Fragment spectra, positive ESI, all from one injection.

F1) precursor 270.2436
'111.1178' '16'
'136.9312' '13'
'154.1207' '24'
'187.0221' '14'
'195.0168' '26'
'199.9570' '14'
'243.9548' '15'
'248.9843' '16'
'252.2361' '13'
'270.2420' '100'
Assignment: Ion formula probably C16H32NO2+. Some main peaks are unassigned, so the spectrum may be mixed. Retention 249 s.

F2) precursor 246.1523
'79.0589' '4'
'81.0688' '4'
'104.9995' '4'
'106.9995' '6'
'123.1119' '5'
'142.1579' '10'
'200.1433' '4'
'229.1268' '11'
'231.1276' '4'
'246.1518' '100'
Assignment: Ion formula probably C12H24NO2S+. Retention 265 s.

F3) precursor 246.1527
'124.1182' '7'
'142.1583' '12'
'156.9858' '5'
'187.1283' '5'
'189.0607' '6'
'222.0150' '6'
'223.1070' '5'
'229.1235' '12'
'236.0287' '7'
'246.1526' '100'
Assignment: Composition C12H24NO2S+; not identified further. This scan alone may not settle the call. Retention 267 s.

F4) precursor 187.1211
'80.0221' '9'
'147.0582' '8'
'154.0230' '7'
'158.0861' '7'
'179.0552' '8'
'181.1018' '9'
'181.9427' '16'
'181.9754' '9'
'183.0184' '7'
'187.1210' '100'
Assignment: Composition C10H16N2Na+; not identified further. Another ion of the same compound would help confirm this. Retention 268 s.

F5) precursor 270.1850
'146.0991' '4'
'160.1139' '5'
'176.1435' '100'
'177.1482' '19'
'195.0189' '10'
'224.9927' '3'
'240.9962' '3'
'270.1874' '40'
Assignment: Ion formula probably C18H24NO+. This scan alone may not settle the call. Estimated probability 0.72. Retention 272 s.
Peak assignments: 270.1874 C18H24NO+ precursor | 176.1435 C12H18N+ (loss of C6H6O)

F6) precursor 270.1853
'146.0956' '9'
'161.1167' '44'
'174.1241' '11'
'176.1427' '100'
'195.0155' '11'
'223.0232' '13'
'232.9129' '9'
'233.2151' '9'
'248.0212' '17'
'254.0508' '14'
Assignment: Ion formula probably C18H24NO+. Retention 274 s.

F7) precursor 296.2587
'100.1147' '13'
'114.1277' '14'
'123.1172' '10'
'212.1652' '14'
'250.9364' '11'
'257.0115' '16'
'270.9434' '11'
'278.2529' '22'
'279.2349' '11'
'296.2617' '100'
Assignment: Low-mass fragments fit 123.1172 C9H15+, 114.1277 C7H16N+. Retention 277 s.

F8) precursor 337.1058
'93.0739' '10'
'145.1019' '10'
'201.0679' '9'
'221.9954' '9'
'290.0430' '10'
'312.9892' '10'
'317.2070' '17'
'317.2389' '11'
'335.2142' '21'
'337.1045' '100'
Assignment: Low-mass fragments fit 145.1019 C11H13+. Retention 279 s.

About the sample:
Species: Mus musculus
Mass spectrometer: maXis
Preparation in this study: Tissue and fecal extracts in solvent, with extraction solvent blanks, pooled QC and dilution series; LC-MS on a maXis QTOF.
This injection: material: small intestine; treatment: Streptococcus with saline
Title: CalTech murine model autism study
